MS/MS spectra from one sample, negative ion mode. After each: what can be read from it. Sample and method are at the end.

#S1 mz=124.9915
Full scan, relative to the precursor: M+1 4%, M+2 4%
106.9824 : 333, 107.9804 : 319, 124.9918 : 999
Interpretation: Ion formula C2H5O4S-; adduct and structure open. This scan alone may not settle the call. It comes off at 0.4 min.

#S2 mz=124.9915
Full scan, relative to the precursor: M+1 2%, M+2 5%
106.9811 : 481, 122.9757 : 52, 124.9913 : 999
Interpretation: Ion C2H5O4S-, likely [M-H]- of C2H6O4S; structure open. It comes off at 0.4 min.
Peaks:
  m/z 106.9811 C2H3O3S-
  m/z 124.9913 C2H5O4S- (precursor)
Ranked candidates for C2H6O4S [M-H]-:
  Isethionic acid, O=S(=O)(O)CCO (0.50)
  1-hydroxyethane-1-sulfonic acid, CC(O)S(=O)(=O)O (0.05)
  none of these (0.45)

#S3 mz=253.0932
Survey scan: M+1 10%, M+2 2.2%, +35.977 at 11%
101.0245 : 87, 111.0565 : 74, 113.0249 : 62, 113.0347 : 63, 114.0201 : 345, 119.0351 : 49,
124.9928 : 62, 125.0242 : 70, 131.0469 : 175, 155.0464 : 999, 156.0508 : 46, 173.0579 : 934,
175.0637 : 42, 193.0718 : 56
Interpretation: Ion formula C9H17O8-; adduct and structure open. This scan alone may not settle the call. Some main peaks are unassigned, so the spectrum may be mixed. It comes off at 0.4 min.

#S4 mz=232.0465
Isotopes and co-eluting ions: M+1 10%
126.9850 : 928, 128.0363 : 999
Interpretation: Ion formula probably C8H10NO7-. This scan alone may not settle the call. It comes off at 0.4 min.
Peaks:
  m/z 128.0363 C5H6NO3-
Ranked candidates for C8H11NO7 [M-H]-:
  2-methoxycarbonyloxazinane-3,6-dicarboxylic acid, COC(=O)N1OC(C(=O)O)CCC1C(=O)O (0.09)
  2-[(2-carboxyacetyl)amino]pentanedioic acid, O=C(O)CCC(NC(=O)CC(=O)O)C(=O)O (0.03)
  none of these (0.88)

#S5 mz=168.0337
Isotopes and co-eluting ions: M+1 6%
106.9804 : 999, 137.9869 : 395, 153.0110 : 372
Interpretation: Ion C4H10NO4S-, likely [M-H]- of C4H11NO4S; structure open. Class: Organic sulfonic acids and derivatives. It comes off at 0.4 min.
Peaks:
  m/z 106.9804 C2H3O3S-
  m/z 137.9869 C2H4NO4S-

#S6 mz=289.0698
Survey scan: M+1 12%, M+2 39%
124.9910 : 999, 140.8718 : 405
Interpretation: Ion formula C9H18ClO8-; adduct and structure open. This ion alone may not settle the call. Some main peaks are unassigned, so the spectrum may be mixed. It comes off at 0.4 min.

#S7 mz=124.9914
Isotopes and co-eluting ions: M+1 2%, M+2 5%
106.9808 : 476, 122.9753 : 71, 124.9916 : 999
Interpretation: Ion C2H5O4S-, likely [M-H]- of C2H6O4S; structure open. It comes off at 0.4 min.
Peaks:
  m/z 106.9808 C2H3O3S-
  m/z 124.9916 C2H5O4S- (precursor)
Ranked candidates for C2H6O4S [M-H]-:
  Isethionic acid, O=S(=O)(O)CCO (0.50)
  1-hydroxyethane-1-sulfonic acid, CC(O)S(=O)(=O)O (0.05)
  none of these (0.45)

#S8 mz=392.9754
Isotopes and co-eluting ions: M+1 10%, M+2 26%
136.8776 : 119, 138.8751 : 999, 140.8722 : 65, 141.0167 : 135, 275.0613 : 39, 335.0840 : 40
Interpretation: Reads as inorganic or metal-containing ion. It comes off at 0.5 min.

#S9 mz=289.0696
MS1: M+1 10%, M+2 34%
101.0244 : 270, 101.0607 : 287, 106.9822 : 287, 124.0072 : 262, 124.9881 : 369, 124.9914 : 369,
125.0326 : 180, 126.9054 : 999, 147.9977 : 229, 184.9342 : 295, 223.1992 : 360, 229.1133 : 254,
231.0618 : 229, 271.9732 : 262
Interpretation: Ion formula C9H18ClO8-; adduct and structure open. This ion alone may not settle the call. Some main peaks are unassigned, so the spectrum may be mixed. It comes off at 0.5 min.

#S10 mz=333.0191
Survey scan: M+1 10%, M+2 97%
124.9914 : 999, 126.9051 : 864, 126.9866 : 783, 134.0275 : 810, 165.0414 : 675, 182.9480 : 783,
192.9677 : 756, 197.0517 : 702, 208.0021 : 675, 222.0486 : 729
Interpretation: Ion formula probably C9H18BrO8-. This scan alone may not settle the call. Some main peaks are unassigned, so the spectrum may be mixed. It comes off at 0.5 min.

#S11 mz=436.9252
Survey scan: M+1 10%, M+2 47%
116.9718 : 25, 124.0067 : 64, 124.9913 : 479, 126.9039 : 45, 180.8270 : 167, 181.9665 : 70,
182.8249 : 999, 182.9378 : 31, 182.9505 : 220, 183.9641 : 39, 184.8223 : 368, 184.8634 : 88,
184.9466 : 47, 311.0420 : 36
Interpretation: Reads as inorganic or metal-containing ion. It comes off at 0.5 min.

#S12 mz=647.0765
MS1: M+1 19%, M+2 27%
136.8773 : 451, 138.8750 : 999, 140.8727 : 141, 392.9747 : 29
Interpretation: Reads as inorganic or metal-containing ion. It comes off at 0.5 min.

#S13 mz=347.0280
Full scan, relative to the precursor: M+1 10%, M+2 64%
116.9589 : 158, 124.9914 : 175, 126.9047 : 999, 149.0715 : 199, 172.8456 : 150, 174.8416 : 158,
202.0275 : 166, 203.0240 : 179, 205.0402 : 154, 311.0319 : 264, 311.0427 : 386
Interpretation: Reads as inorganic or metal-containing ion. This scan alone may not settle the call. It comes off at 0.5 min.

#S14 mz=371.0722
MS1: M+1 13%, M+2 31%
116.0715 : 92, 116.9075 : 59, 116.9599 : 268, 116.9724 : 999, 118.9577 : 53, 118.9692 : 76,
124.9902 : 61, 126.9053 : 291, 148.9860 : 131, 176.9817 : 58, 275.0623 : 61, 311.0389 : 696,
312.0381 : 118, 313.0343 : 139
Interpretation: Reads as inorganic or metal-containing ion. It comes off at 0.5 min.

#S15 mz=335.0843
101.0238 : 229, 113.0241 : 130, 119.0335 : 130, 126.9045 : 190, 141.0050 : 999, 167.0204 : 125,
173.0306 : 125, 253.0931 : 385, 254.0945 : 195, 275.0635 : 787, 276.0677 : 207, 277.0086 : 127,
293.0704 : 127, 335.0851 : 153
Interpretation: Mass differences fit C2H4O2 to 275.0635. The spectrum may be mixed. It comes off at 0.5 min.

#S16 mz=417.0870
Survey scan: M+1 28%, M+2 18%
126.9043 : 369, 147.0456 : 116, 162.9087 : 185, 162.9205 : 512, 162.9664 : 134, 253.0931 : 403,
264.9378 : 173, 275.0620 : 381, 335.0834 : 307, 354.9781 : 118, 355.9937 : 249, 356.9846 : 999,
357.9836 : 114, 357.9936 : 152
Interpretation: Reads as inorganic or metal-containing ion. It comes off at 0.5 min.

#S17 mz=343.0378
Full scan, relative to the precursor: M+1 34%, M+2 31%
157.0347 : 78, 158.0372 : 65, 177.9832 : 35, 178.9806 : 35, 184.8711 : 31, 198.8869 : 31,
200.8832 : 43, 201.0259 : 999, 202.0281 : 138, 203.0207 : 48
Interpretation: No confident match or formula. It comes off at 0.5 min.

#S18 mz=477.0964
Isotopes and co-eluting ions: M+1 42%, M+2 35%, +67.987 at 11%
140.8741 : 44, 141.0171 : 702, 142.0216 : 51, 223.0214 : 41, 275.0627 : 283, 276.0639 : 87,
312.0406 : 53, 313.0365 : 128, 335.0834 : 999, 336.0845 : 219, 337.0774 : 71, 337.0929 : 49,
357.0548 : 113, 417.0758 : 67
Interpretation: Not annotated. It comes off at 0.5 min.

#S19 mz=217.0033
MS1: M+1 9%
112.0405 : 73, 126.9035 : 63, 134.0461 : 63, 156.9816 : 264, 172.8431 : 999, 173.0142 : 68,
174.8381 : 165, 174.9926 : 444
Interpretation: Reads as inorganic or metal-containing ion. It comes off at 0.5 min.

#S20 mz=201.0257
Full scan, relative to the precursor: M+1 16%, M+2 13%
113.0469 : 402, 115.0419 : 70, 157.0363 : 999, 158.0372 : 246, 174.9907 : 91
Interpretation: Ion formula probably C5H5N4O5-. This scan alone may not settle the call. It comes off at 0.6 min.
Peaks:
  m/z 157.0363 C4H5N4O3-

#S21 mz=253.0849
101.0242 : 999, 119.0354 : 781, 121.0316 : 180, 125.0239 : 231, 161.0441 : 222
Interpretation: Tentative formulas, best first: C9H18O6P- (73% of fragment height). Top candidate: [M-H]- of C9H19O6P. If C9H18O6P-: main product ions: 125.0239 C6H5O3-, 101.0242 C4H5O3-. It comes off at 0.6 min.

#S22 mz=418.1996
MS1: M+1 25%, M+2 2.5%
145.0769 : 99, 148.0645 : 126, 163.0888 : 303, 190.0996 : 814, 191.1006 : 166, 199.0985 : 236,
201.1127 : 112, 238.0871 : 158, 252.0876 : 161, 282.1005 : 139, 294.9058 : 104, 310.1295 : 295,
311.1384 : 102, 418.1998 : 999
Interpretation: Ion C22H24N7O2-, likely [M-H]- of C22H25N7O2; structure open. It comes off at 5.4 min.
Peaks:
  m/z 145.0769 C9H9N2-
  m/z 148.0645 C8H8N2O-•
  m/z 163.0888 C9H11N2O-
  m/z 190.0996 C10H12N3O-
  m/z 199.0985 C11H11N4-
  m/z 238.0871 C15H12NO2-
  m/z 282.1005 C14H12N5O2-
  m/z 311.1384 C16H17N5O2-•
  m/z 418.1998 C22H24N7O2- (precursor)

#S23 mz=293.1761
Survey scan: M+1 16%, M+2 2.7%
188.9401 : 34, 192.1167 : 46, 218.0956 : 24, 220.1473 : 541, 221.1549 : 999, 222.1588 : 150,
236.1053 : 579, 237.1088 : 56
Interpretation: [M-H]- of C17H26O4; a weak lead is CC(C)(C)C1=CC(O)(CCC(=O)O)C=C(C(C)(C)C)C1=O or something close to it. It comes off at 5.5 min.
Peaks:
  m/z 220.1473 C14H20O2-•
  m/z 221.1549 C14H21O2-
  m/z 236.1053 C13H16O4-•
Ranked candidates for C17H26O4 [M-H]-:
  CC(C)(C)C1=CC(O)(CCC(=O)O)C=C(C(C)(C)C)C1=O (0.44)
  2-(3,5-ditert-butyl-4-hydroxyphenoxy)propanoic acid, CC(Oc1cc(C(C)(C)C)c(O)c(C(C)(C)C)c1)C(=O)O (0.10)
  none of these (0.46)

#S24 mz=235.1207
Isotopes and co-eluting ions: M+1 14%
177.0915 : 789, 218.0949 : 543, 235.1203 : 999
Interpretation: Ion formula probably C11H15N4O2-. This scan alone may not settle the call. It comes off at 6.3 min.

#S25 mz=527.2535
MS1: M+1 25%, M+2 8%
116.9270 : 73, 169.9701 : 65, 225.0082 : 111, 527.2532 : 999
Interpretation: A weak lead: SQMG 14:0, C23H44O11S, [M-H]-. It comes off at 6.6 min.
Peaks:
  m/z 225.0082 C6H9O7S-
  m/z 527.2532 C23H43O11S- (precursor)

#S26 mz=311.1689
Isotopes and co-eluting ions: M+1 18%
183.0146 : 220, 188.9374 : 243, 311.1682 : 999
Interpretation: Ion formula C17H27O3S-; adduct and structure open. This scan alone may not settle the call. It comes off at 6.8 min.

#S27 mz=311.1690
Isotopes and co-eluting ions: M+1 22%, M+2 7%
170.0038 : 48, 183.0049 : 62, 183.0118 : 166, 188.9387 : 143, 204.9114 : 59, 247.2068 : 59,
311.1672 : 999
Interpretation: [M-H]- of C17H28O3S; a weak lead is 4-undecylbenzenesulfonic acid, CCCCCCCCCCCc1ccc(S(=O)(=O)O)cc1 or something close to it. It comes off at 6.9 min.
Peaks:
  m/z 170.0038 C7H6O3S-•
  m/z 183.0118 C8H7O3S-
  m/z 247.2068 C17H27O-
  m/z 311.1672 C17H27O3S- (precursor)
Ranked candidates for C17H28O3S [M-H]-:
  4-undecylbenzenesulfonic acid, CCCCCCCCCCCc1ccc(S(=O)(=O)O)cc1 (0.53)
  4-undecan-3-ylbenzenesulfonic acid, CCCCCCCCC(CC)c1ccc(S(=O)(=O)O)cc1 (0.04)
  2-undecylbenzenesulfonic acid, CCCCCCCCCCCc1ccccc1S(=O)(=O)O (0.03)
  none of these (0.40)

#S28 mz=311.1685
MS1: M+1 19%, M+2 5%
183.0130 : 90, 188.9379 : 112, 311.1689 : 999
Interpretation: Ion C17H27O3S-, likely [M-H]- of C17H28O3S; structure open. It comes off at 6.9 min.

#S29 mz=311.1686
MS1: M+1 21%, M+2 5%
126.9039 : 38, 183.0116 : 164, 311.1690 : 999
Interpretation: Ion C17H27O3S-, likely [M-H]- of C17H28O3S; structure open. Class: Benzene and substituted derivatives. It comes off at 6.9 min.
Peaks:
  m/z 183.0116 C8H7O3S-
  m/z 311.1690 C17H27O3S- (precursor)
Ranked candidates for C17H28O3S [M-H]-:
  C11-LAS, CCCCCCC(CCCC)c1ccc(S(=O)(=O)O)cc1 (0.22)
  none of these (0.78)

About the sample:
Species: Asparagopsis taxiformis
Acquired on: Bruker timsTOF
Time: Fall
Material: gametophyte thalli
Sampling year: 2021
Sample metadata: sample source: sample; temp: 27
Project: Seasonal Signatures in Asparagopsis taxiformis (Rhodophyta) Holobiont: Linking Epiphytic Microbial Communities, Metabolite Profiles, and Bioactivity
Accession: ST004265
